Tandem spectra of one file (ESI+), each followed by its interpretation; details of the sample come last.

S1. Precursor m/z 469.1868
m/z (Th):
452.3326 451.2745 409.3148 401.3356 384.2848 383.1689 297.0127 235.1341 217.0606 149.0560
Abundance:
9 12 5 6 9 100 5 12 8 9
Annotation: Tentative composition C26H29O8+. Another ion of the same compound would help confirm this. Observed at 725 s.

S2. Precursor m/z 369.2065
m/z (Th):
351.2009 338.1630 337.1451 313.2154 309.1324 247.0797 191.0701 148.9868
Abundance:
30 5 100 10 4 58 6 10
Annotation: Composition C23H29O4+; not identified further. A better scan would help confirm this. Some main peaks are unassigned, so the spectrum may be mixed. Observed at 786 s.

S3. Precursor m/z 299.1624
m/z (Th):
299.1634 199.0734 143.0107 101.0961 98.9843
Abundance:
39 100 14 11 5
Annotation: Tentatively Bis(2-butoxyethyl) hydrogen phosphate, CCCCOCCOP(=O)(O)OCCOCCCC (C12H27O6P, [M+H]+). Likely class: Organic phosphoric acids and derivatives. Observed at 828 s.
Annotated peaks: 299.1634 precursor | 199.0734 C6H16O5P+ | 143.0107 C2H8O5P+ | 101.0961 C6H13O+ | 98.9843 H4O4P+
Ranked candidates for C12H27O6P [M+H]+: Bis(2-butoxyethyl) hydrogen phosphate, CCCCOCCOP(=O)(O)OCCOCCCC (0.52) | bis(1-butoxyethyl) hydrogen phosphate, CCCCOC(C)OP(=O)(O)OC(C)OCCCC (0.03) | not listed (0.45)

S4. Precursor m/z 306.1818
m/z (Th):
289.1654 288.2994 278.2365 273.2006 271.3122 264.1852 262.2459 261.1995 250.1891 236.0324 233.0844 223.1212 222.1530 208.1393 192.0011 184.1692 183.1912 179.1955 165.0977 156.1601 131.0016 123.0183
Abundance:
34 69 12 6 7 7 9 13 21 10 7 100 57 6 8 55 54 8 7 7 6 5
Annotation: Tentative composition C16H24N3O3+. Some main peaks are unassigned, so the spectrum may be mixed. Observed at 846 s.

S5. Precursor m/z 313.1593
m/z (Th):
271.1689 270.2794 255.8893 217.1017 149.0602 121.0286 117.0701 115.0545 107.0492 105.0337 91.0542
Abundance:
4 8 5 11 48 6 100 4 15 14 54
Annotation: Tentative composition C23H21O+. This spectrum alone may not be enough to confirm it. Observed at 955 s.
Annotated peaks: 217.1017 C17H13+ | 117.0701 C9H9+ | 115.0545 C9H7+ | 107.0492 C7H7O+ | 105.0337 C7H5O+ | 91.0542 C7H7+
Ranked candidates for C23H20O [M+H]+: 1,3,5-triphenylpent-4-en-1-one, O=C(CC(C=Cc1ccccc1)c1ccccc1)c1ccccc1 (0.10) | not listed (0.90)

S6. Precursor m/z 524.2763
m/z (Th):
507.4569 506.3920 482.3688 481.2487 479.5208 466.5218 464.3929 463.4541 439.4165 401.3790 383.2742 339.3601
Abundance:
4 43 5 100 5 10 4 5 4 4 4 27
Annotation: Tentative composition C29H38N3O6+. Observed at 984 s.
Annotated peaks: 481.2487 C28H35NO6+•

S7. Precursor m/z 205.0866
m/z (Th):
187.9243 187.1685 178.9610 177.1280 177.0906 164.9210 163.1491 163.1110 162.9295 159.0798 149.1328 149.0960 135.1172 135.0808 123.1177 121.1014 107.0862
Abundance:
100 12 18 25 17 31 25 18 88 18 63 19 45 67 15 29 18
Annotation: Tentative composition C12H13O3+. This spectrum alone may not be enough to confirm it. Observed at 1053 s.

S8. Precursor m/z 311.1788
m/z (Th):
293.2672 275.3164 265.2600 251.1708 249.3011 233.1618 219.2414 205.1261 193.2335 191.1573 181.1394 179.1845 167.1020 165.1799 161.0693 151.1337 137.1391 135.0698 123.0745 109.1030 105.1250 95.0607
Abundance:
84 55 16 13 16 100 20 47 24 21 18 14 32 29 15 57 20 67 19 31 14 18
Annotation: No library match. No confident formula. Fragments with one fitting formula: 95.0607 C5H7N2+. Observed at 1072 s.

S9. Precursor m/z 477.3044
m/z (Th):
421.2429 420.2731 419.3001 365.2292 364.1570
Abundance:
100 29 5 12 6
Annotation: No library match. Candidate ion formulas, none certain: C22H46NaO9+, score 0.24. Neutral losses: C4H8 to 421.2429. Observed at 1115 s.

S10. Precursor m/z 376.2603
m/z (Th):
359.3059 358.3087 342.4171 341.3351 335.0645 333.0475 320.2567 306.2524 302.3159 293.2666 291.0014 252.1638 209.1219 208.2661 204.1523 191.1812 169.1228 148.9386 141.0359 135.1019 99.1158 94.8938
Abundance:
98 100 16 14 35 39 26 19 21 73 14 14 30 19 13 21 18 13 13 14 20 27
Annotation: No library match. No confident formula. Fragments with one fitting formula: 169.1228 C10H17O2+, 135.1019 C6H15O3+. Observed at 1129 s.

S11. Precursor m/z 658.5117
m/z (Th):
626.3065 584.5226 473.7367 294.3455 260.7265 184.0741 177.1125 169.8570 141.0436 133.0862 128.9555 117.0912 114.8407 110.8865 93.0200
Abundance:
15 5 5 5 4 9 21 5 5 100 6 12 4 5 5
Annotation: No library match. No confident formula. Fragments with one fitting formula: 133.0862 C6H13O3+, 117.0912 C6H13O2+. Observed at 1190 s.

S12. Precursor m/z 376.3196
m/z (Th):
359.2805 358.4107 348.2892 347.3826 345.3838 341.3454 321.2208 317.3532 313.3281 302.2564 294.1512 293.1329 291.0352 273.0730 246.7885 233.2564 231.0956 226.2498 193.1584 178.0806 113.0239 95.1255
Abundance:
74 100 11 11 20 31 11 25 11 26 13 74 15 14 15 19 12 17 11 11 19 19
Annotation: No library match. No confident formula. Neutral losses: C2H4 to 348.2892. Fragments with one fitting formula: 113.0239 C5H5O3+. Observed at 1228 s.

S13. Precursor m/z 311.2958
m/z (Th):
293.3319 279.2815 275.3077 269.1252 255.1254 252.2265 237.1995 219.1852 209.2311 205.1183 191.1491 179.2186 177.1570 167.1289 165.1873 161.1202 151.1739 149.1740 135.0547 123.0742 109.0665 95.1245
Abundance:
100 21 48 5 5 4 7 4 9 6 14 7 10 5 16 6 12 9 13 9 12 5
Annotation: Composition C20H39O2+; not identified further. A better scan would help confirm this. Some main peaks are unassigned, so the spectrum may be mixed. Observed at 1264 s.

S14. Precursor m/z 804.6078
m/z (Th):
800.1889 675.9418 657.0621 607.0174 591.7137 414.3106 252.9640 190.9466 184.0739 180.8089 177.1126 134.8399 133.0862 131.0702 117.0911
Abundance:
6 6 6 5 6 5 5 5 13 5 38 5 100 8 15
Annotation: Ion C40H86NO14+, likely [M+NH4]+ of C40H82O14; structure open. Likely class: Organooxygen compounds. Observed at 1269 s.
Annotated peaks: 184.0739 C9H12O4+• | 177.1126 C8H17O4+ | 133.0862 C6H13O3+ | 131.0702 C6H11O3+ | 117.0911 C6H13O2+
Ranked candidates for C40H82O14 [M+NH4]+: CCCCCCCCCCCCCCOCCOCCOCCOCCOCCOCCOCCOCCOCCOCCOCCOCCOCCO (0.51) | not listed (0.49)

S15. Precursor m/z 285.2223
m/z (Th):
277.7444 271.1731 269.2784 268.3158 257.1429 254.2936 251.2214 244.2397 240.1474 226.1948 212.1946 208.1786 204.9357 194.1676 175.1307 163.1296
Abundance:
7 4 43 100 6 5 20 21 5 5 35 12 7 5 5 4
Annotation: Tentative composition C20H29O+. A better scan would help confirm this. Some main peaks are unassigned, so the spectrum may be mixed. Observed at 1273 s.

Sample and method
Organism: Homo sapiens
MS platform: LTQ Orbitrap Velos
Preparation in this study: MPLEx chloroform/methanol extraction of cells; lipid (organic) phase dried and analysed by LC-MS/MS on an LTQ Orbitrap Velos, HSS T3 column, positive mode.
Sample metadata: method: lipidomics LC-MS/MS, positive mode, HSS T3, LTQ Orbitrap Velos; time: 36 h; treatment: mock infection (no virus); material: primary lung fibroblasts
Data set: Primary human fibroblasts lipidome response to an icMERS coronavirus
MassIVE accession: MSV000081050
